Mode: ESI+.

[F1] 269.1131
'54.020','5'
'84.081','24' "C5H10N+"
'110.071','6'
'115.986','6'
'134.096','77' "C9H12N+"
'161.107','45' "C10H13N2+"
'178.086','95' "C10H12NO2+"
'179.092','7'
'197.128','6' "C10H17N2O2+"
'205.097','100' "C11H13N2O2+"
'206.775','6'
'269.112','10' "precursor"
Result: Likely formula C12H16N2O5 ([M+H]+, ion C12H17N2O5+). Likely class: Carboxylic acids and derivatives. Eluted at 1.9 min.
Chance of each structure for C12H16N2O5 [M+H]+: NC(CCCCn1c(C=O)ccc1C(=O)O)C(=O)O (in silico) 0.19; something else 0.81

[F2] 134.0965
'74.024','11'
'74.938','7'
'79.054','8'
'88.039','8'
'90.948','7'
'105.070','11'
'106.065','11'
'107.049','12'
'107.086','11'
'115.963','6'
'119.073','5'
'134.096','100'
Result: Composition C9H12N+; not identified further. A better scan would help confirm this. Eluted at 2.0 min.

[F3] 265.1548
'72.081','100' "C4H10N+"
'84.081','4'
'86.096','3'
'120.081','17' "C8H10N+"
'122.071','3'
'166.087','12' "C9H12NO2+"
'177.055','15' "C10H9O3+"
'221.056','5'
'247.071','15'
'248.128','11' "C14H18NO3+"
'265.154','4' "precursor"
Result: Tentatively Valylphenylalanine, CC(C)C(N)C(=O)NC(Cc1ccccc1)C(=O)O or a related isomer (C14H20N2O3, [M+H]+). Likely class: Carboxylic acids and derivatives. Eluted at 2.0 min.
Chance of each structure for C14H20N2O3 [M+H]+: Valylphenylalanine, CC(C)C(N)C(=O)NC(Cc1ccccc1)C(=O)O 0.51; something else 0.49

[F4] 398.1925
'53.977','4'
'70.065','7' "C4H8N+"
'72.081','4' "C4H10N+"
'73.977','4'
'79.061','4'
'81.044','5' "C4H5N2+"
'95.061','10' "C5H7N2+"
'100.032','4'
'110.071','30' "C5H8N3+"
'112.087','7' "C5H10N3+"
'136.839','5'
'156.077','38' "C6H10N3O2+"
'198.229','5'
'226.939','4'
'367.835','6'
'380.183','19' "C18H26N3O6+"
'398.191','100' "precursor"
Result: Likely formula C18H27N3O7 ([M+H]+, ion C18H28N3O7+). A better scan would help confirm this. Eluted at 2.0 min.

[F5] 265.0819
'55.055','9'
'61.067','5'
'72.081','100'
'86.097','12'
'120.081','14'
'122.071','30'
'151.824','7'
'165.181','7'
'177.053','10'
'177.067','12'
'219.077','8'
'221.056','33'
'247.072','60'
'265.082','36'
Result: Ion formula probably C12H13N2O5+. Eluted at 2.0 min.

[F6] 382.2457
'70.066','4' "C4H8N+"
'79.893','4'
'84.081','8' "C5H10N+"
'86.097','22' "C5H12N+"
'110.071','100' "C5H8N3+"
'138.066','7' "C6H8N3O+"
'156.078','5'
'178.134','6' "C10H16N3+"
'185.144','4'
'223.156','38' "C11H19N4O+"
'241.229','5'
'251.150','37' "C12H19N4O2+"
'306.007','5'
Result: Tentatively CCC(C)C(NC(=O)C(NC(=O)C(N)Cc1cnc[nH]1)C(C)CC)C(=O)O or a related isomer (C18H31N5O4, [M+H]+). Likely class: Polypeptides. Eluted at 2.1 min.
Chance of each structure for C18H31N5O4 [M+H]+: CC(C)CC(NC(=O)C(CC(C)C)NC(=O)C(N)Cc1cnc[nH]1)C(=O)O 0.16; CCC(C)C(NC(=O)C(CC(C)C)NC(=O)C(N)Cc1cnc[nH]1)C(=O)O 0.08; CCC(C)C(NC(=O)C(NC(=O)C(N)Cc1cnc[nH]1)C(C)CC)C(=O)O 0.08; CCC(C)C(NC(=O)C(N)Cc1cnc[nH]1)C(=O)NC(CC(C)C)C(=O)O 0.06; something else 0.62

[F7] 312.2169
'67.054','5' "C5H7+"
'83.050','7' "C5H7O+"
'84.081','11' "C5H10N+"
'84.970','5'
'91.911','6'
'138.895','5'
'156.101','6' "C8H14NO2+"
'165.091','6' "C10H13O2+"
'191.107','27'
'253.143','59' "C14H21O4+"
'312.217','100' "precursor"
Result: Likely formula C17H30NO4 ([M]+, ion C17H30NO4+). Eluted at 2.1 min.

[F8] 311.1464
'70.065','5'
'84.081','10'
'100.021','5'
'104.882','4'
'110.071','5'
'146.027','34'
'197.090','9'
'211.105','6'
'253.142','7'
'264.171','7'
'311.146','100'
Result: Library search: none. No formula scored well. Fragments with one fitting formula: 110.071 C5H8N3+, 84.081 C5H10N+, 70.065 C4H8N+. Eluted at 2.1 min.

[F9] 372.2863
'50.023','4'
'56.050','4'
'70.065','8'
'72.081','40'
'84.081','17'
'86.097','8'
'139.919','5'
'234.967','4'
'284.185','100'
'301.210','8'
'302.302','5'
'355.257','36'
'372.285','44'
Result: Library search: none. Candidate ion formulas, none certain: C19H38N3O4+ 0.88. The first would be C19H37N3O4 as [M+H]+. Under C19H38N3O4+: fragments: 355.257 C19H35N2O4+, 284.185 C15H26NO4+, 86.097 C5H12N+, 84.081 C5H10N+, 72.081 C4H10N+, 70.065 C4H8N+. Eluted at 2.1 min.

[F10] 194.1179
'58.066','18' "C3H8N+"
'107.049','2'
'135.044','66' "C8H7O2+"
'194.117','100' "precursor"
Result: Tentatively (4-carboxyphenyl)methyl-trimethylazanium, C[N+](C)(C)Cc1ccc(C(=O)O)cc1 or a related isomer (C11H16NO2, [M]+). Eluted at 2.1 min.
Chance of each structure for C11H16NO2 [M]+: (4-carboxyphenyl)methyl-trimethylazanium, C[N+](C)(C)Cc1ccc(C(=O)O)cc1 0.50; (3-carboxyphenyl)methyl-trimethylazanium, C[N+](C)(C)Cc1cccc(C(=O)O)c1 0.06; something else 0.44

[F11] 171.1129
'55.055','3'
'72.045','13' "C3H6NO+"
'72.081','100' "C4H10N+"
'86.096','19' "C5H12N+"
'89.071','26' "C3H9N2O+"
'89.940','4'
'130.967','9'
'143.118','15' "C7H15N2O+"
'148.977','17'
Result: Likely formula C8H14N2O2 ([M+H]+, ion C8H15N2O2+). Eluted at 2.2 min.
Chance of each structure for C8H14N2O2 [M+H]+: 2-methyl-5-propan-2-yl-2,5-dihydropyrazine-3,6-diol, CC1N=C(O)C(C(C)C)N=C1O 0.06; 3-(2-methylpropyl)piperazine-2,5-dione, CC(C)CC1NC(=O)CNC1=O 0.04; something else 0.90

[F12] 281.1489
'70.066','6' "C4H8N+"
'84.081','9' "C5H10N+"
'96.045','12' "C5H6NO+"
'104.053','20'
'145.142','5'
'281.148','100' "precursor"
Result: Ion formula probably C14H21N2O4+. A better scan would help confirm this. Eluted at 2.2 min.

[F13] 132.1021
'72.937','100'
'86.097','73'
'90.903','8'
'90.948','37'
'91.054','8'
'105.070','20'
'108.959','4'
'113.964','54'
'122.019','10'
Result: Likely formula C6H13NO2 ([M+H]+, ion C6H14NO2+). Some main peaks are unassigned, so the spectrum may be mixed. Eluted at 2.2 min.

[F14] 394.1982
'70.066','4'
'84.081','6' "C5H10N+"
'86.096','100' "C5H12N+"
'116.070','5' "C5H10NO2+"
'120.081','99' "C8H10N+"
'233.165','39' "C14H21N2O+"
'234.168','4'
'251.140','3'
'261.159','5' "C15H21N2O2+"
'262.161','3'
'281.113','17' "C13H17N2O5+"
'394.194','5' "precursor"
Result: Tentatively Ile-Phe-Asp, CCC(C)C(N)C(=O)NC(Cc1ccccc1)C(=O)NC(CC(=O)O)C(=O)O or a related isomer (C19H27N3O6, [M+H]+). Likely class: Carboxylic acids and derivatives. Eluted at 2.2 min.
Chance of each structure for C19H27N3O6 [M+H]+: Ile-Phe-Asp, CCC(C)C(N)C(=O)NC(Cc1ccccc1)C(=O)NC(CC(=O)O)C(=O)O 0.52; Leu-Phe-Asp, CC(C)CC(N)C(=O)NC(Cc1ccccc1)C(=O)NC(CC(=O)O)C(=O)O 0.09; something else 0.39

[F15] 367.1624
'70.065','3'
'84.081','21' "C5H10N+"
'86.097','5' "C5H12N+"
'108.044','4' "C6H6NO+"
'110.071','6' "C5H8N3+"
'120.044','15' "C7H6NO+"
'130.086','6' "C6H12NO2+"
'147.092','20' "C9H11N2+"
'207.113','25' "C11H15N2O2+"
'208.116','3'
'221.129','3'
'238.144','13' "C13H20NO3+"
'254.111','14'
'281.150','100' "C14H21N2O4+"
'282.154','3'
'324.156','6' "C15H22N3O5+"
'350.134','24' "C16H20N3O6+"
Result: Ion formula probably C16H23N4O6+. A better scan would help confirm this. Eluted at 2.3 min.

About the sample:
Sample origin: Mus musculus
Instrument: Q Exactive
Extract: methanol-water (1:1)
Treatment: MV
Time: post stress
Strain: C57BL/6N
Material: stool
Method: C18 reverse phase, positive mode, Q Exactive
Latitude and longitude as deposited: 42.06 N, 87.67 W
Sleep: sleep deprivation
Title: ONR Primary - Stool
Accession: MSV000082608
